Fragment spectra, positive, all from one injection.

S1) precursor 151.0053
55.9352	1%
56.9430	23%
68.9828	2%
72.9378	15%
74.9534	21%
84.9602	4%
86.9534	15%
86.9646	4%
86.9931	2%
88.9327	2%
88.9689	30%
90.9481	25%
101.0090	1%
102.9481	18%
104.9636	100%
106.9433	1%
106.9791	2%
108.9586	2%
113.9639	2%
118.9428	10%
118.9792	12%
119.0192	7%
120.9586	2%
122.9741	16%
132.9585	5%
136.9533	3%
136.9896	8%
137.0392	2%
Likely inorganic or metal-containing ion. Confidence 0.80. RT 33 s. Energy setting: 40.

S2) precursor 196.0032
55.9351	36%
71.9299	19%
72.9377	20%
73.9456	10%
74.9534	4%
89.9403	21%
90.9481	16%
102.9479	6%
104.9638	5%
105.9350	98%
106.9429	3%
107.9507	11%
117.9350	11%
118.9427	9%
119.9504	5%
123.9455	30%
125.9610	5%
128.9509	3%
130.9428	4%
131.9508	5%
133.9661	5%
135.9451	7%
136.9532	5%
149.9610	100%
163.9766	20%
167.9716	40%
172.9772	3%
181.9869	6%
Likely inorganic or metal-containing ion. Confidence 0.80. RT 33 s. Energy setting: 40.

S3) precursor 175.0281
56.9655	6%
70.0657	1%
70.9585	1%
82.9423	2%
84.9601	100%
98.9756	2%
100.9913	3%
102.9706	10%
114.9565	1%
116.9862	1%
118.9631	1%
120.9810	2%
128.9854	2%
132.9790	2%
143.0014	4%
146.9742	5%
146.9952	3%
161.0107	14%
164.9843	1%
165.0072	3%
Likely inorganic or metal-containing ion. Confidence 0.80. RT 33 s. Energy setting: 40.

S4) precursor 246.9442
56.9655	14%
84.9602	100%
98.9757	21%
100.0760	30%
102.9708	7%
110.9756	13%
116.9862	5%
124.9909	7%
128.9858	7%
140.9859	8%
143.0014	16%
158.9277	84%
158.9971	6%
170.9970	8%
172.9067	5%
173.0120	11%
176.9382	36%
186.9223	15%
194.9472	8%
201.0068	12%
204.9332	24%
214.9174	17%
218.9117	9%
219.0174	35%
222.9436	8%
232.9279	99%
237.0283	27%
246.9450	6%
Likely inorganic or metal-containing ion. Confidence 0.80. RT 33 s. Energy setting: 40.

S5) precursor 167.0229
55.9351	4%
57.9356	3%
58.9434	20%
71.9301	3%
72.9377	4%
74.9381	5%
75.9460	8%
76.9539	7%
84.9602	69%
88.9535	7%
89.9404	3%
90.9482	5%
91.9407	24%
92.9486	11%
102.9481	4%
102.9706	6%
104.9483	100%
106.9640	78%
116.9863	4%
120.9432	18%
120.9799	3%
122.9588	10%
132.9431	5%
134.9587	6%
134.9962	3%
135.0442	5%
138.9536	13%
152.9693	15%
Likely inorganic or metal-containing ion. Confidence 0.80. The spectrum may be mixed. RT 33 s. Energy setting: 40.

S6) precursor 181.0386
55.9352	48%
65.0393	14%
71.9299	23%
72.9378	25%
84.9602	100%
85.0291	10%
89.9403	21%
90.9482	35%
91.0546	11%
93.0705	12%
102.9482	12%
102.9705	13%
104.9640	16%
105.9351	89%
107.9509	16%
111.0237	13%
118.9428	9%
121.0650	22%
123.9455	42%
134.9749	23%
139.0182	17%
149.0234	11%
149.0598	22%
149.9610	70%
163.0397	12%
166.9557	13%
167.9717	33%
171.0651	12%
Likely metal adduct ion. Confidence 0.55. The spectrum may be mixed. RT 33 s. Energy setting: 40.

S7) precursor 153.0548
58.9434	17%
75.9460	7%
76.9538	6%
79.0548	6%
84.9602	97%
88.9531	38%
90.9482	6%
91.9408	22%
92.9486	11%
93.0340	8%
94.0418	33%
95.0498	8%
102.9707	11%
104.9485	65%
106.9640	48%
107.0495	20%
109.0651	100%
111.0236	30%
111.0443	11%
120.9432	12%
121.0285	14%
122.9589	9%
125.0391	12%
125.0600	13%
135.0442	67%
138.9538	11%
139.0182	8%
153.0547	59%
Likely formula C8H8O3 ([M+H]+, ion C8H9O3+). Much of the strong signal is not assigned to this ion. The spectrum may be mixed. RT 33 s. Energy setting: 40.

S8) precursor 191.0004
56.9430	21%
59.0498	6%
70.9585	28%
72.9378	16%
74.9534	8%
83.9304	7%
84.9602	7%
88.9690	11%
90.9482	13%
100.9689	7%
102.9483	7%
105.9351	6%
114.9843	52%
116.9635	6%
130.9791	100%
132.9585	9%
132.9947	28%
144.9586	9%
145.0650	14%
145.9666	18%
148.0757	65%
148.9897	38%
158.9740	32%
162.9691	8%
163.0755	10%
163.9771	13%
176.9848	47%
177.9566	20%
Likely inorganic or metal-containing ion. Confidence 0.80. RT 33 s. Energy setting: 40.

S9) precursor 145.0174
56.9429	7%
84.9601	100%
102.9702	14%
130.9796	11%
Likely inorganic or metal-containing ion. Confidence 0.80. The spectrum may be mixed. RT 34 s. Energy setting: 40.

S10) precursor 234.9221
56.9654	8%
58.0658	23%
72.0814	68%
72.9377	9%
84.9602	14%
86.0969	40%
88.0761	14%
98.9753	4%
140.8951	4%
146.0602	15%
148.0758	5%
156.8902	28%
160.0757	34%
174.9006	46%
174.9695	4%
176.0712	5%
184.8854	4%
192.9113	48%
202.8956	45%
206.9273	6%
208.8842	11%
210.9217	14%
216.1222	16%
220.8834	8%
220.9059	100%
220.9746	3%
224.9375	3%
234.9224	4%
Likely inorganic or metal-containing ion. Confidence 0.80. The spectrum may be mixed. RT 34 s. Energy setting: 40.

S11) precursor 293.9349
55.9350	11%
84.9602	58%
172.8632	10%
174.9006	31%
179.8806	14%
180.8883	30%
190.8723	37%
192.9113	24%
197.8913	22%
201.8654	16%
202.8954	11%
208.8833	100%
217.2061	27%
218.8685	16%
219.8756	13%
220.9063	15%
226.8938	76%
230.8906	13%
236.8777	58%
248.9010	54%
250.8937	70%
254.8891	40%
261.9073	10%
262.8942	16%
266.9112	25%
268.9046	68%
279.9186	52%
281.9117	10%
Likely inorganic or metal-containing ion. Confidence 0.80. RT 34 s. Energy setting: 40.

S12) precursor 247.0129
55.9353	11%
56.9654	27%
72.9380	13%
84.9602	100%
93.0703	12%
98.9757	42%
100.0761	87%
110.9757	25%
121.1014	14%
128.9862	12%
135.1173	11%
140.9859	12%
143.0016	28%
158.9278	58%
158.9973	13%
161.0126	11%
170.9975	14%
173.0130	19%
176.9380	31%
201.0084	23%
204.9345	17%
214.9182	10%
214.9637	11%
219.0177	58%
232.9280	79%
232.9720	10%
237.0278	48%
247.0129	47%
Likely inorganic or metal-containing ion. A better scan would help confirm this. Confidence 0.78. The spectrum may be mixed. RT 34 s. Energy setting: 40.

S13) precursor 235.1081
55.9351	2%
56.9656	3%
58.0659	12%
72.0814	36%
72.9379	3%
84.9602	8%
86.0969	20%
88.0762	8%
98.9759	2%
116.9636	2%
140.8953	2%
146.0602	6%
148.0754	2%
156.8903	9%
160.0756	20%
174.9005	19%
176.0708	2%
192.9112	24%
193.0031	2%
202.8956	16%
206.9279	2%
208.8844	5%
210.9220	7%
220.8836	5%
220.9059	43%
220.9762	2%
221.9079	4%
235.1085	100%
Composition C12H15N2O3+; not identified further. A better scan would help confirm this. The spectrum may be mixed. RT 34 s. Energy setting: 40.

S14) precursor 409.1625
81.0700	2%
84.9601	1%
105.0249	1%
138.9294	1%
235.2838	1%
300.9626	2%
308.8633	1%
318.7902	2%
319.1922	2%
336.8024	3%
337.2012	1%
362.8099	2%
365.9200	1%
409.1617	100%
Ion formula probably C22H26NaO6+. Another ion of the same compound would help confirm this. RT 34 s. Energy setting: 40.

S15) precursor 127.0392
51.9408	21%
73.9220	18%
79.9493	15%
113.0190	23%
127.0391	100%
Ion formula probably C6H7O3+. Possibly formed in the source. RT 34 s. Energy setting: 40.

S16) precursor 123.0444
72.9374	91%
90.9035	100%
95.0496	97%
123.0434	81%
Composition C7H7O2+; not identified further. Possibly formed in the source. Much of the strong signal is not assigned to this ion. RT 34 s. Energy setting: 40.

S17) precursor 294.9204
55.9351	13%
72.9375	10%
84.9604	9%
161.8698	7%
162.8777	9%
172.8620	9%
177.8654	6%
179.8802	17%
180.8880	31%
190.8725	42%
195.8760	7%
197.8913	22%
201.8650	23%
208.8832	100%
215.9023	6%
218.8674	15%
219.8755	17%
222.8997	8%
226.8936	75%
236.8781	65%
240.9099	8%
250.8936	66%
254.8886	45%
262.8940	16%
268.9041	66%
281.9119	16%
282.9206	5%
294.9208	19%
Likely inorganic or metal-containing ion. Confidence 0.80. RT 34 s. Energy setting: 40.

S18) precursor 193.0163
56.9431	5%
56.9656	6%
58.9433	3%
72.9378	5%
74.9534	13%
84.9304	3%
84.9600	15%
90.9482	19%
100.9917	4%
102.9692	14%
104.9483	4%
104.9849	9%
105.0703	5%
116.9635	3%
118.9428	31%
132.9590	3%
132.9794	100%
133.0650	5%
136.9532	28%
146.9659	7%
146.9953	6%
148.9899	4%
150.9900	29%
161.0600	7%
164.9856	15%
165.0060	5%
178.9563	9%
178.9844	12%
Likely inorganic or metal-containing ion. Confidence 0.80. The spectrum may be mixed. RT 34 s. Energy setting: 40.

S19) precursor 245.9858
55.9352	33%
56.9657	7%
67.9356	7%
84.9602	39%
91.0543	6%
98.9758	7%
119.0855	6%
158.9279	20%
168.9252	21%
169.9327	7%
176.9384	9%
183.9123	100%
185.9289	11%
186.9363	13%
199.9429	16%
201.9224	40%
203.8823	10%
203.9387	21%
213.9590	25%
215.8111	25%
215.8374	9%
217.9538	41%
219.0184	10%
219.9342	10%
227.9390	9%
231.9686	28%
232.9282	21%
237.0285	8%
Likely inorganic or metal-containing ion. Confidence 0.80. RT 34 s. Energy setting: 40.

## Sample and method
Source: Triticum aestivum
Instrument: Thermo Q Exactive HF-X Orbitrap
Strain: Zhoumai 22
Material: grain
Method: positive polarity, C18
Extract: 80% methanol
Run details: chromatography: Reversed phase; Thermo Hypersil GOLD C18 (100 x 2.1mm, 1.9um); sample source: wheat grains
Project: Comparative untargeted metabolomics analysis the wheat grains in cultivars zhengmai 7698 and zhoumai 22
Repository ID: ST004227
